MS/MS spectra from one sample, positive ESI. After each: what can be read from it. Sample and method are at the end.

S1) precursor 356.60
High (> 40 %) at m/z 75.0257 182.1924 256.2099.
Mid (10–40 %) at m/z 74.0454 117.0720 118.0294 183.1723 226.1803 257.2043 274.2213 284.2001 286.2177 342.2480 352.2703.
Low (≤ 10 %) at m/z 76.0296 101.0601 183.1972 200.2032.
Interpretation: Low-mass fragments fit 101.0601 C5H9O2+. Retention 11.0 min.

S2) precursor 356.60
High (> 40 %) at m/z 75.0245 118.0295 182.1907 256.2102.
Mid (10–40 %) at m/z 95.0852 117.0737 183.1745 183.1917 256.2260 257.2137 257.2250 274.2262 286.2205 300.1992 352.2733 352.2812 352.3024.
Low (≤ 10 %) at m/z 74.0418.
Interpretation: Low-mass fragments fit 95.0852 C7H11+. Retention 12.1 min.

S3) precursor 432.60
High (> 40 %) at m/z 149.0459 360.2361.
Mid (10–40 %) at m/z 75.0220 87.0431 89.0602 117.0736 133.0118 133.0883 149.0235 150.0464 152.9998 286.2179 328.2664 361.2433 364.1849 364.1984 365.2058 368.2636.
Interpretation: Low-mass fragments fit 149.0459 C6H5N4O+, 89.0602 C4H9O2+. Often a marker: 89.0602 (polyethylene glycol unit); isomers are possible. Retention 13.5 min.

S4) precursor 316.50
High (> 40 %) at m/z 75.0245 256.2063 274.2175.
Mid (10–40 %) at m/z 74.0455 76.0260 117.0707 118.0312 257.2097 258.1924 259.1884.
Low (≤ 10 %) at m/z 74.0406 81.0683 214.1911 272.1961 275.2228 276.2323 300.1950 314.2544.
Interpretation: Unassigned. Retention 13.6 min.

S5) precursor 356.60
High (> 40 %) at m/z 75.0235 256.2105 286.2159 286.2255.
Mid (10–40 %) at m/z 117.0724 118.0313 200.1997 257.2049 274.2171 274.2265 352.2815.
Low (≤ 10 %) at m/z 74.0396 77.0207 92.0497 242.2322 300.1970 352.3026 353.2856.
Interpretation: Low-mass fragments fit 92.0497 C6H6N+. Retention 13.7 min.

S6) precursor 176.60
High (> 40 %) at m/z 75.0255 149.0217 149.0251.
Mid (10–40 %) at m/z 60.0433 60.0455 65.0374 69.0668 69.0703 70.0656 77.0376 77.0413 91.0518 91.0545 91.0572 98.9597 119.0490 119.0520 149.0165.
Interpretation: Not annotated. Retention 14.1 min.

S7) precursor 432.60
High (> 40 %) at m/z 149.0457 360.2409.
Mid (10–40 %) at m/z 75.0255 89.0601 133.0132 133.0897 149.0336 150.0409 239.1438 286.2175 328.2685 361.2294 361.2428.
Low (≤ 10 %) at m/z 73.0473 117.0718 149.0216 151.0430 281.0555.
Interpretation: Low-mass fragments fit 149.0457 C6H5N4O+, 89.0601 C4H9O2+. Often a marker: 89.0601 (polyethylene glycol unit); isomers are possible. Retention 14.8 min.

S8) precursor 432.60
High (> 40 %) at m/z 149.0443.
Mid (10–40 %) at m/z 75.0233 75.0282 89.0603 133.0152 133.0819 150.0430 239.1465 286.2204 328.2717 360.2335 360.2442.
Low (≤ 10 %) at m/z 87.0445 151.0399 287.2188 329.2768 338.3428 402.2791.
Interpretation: Low-mass fragments fit 149.0443 C5H9O5+, 87.0445 C4H7O2+. Retention 16.2 min.

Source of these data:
Source given for the study: Water
Method: in-house method, reversed-phase LC-HRMS
Material: drinking water passive sampler extract
